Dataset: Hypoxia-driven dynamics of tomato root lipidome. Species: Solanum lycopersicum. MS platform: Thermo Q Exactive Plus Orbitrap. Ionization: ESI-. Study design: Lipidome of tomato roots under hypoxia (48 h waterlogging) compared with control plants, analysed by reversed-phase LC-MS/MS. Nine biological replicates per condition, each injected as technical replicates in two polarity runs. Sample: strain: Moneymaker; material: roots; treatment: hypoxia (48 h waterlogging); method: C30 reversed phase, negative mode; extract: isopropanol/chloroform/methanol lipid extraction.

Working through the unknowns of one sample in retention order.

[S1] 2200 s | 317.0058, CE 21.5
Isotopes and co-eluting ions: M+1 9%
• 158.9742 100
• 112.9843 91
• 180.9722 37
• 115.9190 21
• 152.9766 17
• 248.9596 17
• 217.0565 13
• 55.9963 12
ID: Reads as inorganic or metal-containing ion. (p = 0.80)

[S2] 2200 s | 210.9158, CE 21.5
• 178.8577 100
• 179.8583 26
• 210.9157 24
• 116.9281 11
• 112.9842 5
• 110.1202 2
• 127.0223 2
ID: Reads as inorganic or metal-containing ion. (p = 0.80) The spectrum may be mixed.

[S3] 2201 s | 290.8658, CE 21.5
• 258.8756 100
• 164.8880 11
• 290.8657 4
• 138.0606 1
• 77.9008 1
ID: Reads as inorganic or metal-containing ion. (p = 0.65)

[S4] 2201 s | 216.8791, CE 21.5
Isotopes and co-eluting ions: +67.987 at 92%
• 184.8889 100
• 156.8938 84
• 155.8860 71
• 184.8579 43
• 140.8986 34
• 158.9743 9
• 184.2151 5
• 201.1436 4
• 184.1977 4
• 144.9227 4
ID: Reads as inorganic or metal-containing ion. (p = 0.80)

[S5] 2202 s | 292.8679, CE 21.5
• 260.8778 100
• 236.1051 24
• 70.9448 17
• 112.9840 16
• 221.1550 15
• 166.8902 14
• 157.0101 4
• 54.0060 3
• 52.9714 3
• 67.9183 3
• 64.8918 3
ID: Reads as inorganic or metal-containing ion. (p = 0.80)

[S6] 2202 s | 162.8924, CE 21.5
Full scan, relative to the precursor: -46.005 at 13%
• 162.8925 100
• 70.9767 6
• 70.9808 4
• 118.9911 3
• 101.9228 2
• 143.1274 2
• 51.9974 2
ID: Reads as inorganic or metal-containing ion. This scan alone may not settle the call. (p = 0.78)

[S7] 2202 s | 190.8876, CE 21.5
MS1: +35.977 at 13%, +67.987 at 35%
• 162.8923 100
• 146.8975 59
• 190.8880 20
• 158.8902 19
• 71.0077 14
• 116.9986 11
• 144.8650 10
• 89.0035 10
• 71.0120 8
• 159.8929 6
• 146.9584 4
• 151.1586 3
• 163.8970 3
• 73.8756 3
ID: Reads as inorganic or metal-containing ion. (p = 0.80)

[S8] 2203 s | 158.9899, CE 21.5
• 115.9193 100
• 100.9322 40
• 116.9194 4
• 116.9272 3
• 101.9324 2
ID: Reads as inorganic or metal-containing ion. (p = 0.80) The spectrum may be mixed.

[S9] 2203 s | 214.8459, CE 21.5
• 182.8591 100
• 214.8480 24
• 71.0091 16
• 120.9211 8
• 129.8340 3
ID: Reads as inorganic or metal-containing ion. (p = 0.80) The spectrum may be mixed.

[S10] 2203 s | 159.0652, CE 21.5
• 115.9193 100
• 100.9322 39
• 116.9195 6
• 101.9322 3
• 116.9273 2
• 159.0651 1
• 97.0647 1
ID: Reads as inorganic or metal-containing ion. (p = 0.80) The spectrum may be mixed.

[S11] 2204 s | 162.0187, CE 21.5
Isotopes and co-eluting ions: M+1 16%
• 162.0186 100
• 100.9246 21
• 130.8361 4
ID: Reads as inorganic or metal-containing ion. This scan alone may not settle the call. (p = 0.78)

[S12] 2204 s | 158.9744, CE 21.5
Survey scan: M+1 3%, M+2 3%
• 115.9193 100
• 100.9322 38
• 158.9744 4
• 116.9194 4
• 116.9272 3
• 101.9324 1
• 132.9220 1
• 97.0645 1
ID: Reads as inorganic or metal-containing ion. (p = 0.80)

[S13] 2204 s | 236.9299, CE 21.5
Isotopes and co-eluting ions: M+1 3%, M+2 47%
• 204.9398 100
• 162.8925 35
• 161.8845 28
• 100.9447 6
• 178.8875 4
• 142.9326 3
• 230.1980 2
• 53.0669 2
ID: Reads as inorganic or metal-containing ion. (p = 0.80)

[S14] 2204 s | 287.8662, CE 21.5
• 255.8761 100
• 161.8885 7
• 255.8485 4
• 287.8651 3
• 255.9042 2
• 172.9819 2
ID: Reads as inorganic or metal-containing ion. This scan alone may not settle the call. (p = 0.78)

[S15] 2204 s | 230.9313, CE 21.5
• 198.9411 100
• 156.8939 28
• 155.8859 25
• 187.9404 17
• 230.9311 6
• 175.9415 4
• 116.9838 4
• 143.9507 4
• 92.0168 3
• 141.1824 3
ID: Reads as inorganic or metal-containing ion. (p = 0.80)

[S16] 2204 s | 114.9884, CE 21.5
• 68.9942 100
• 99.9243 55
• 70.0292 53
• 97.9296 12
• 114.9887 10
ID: Reads as inorganic or metal-containing ion. This scan alone may not settle the call. (p = 0.78)

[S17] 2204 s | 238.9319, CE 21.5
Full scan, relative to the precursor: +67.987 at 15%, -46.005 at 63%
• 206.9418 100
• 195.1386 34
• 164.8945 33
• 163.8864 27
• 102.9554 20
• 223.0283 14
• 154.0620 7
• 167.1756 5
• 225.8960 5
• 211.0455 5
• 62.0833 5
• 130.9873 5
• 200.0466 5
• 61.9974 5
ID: Reads as inorganic or metal-containing ion. (p = 0.80)

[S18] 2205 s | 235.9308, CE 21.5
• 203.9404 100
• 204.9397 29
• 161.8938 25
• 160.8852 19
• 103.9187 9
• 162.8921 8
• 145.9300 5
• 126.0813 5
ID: Reads as inorganic or metal-containing ion. (p = 0.80) The spectrum may be mixed.

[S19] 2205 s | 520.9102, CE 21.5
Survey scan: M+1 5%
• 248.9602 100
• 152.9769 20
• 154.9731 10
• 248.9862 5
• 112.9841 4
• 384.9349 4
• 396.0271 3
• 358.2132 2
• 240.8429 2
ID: Reads as inorganic or metal-containing ion. (p = 0.80)

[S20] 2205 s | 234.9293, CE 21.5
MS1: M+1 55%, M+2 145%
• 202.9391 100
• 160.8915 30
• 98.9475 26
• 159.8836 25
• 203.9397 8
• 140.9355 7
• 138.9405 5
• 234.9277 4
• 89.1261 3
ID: Reads as inorganic or metal-containing ion. (p = 0.80)

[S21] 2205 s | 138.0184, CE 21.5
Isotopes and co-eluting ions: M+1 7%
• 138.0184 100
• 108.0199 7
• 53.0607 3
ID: Reads as inorganic or metal-containing ion. This scan alone may not settle the call. (p = 0.78)

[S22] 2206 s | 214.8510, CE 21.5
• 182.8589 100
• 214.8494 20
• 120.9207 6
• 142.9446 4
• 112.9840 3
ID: Reads as inorganic or metal-containing ion. This scan alone may not settle the call. (p = 0.78) The spectrum may be mixed.
